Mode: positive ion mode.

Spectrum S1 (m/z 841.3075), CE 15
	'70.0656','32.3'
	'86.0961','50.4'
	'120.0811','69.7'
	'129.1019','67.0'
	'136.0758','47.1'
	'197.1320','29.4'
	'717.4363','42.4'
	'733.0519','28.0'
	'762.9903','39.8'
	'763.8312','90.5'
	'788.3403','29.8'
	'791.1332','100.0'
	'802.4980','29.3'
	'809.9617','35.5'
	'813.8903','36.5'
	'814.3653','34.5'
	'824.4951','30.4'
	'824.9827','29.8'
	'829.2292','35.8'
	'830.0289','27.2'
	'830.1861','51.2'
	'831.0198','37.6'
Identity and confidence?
Unknown. The spectrum may be mixed. Eluted at 530 s.

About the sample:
Acquired on: Waters SYNAPT G2-S
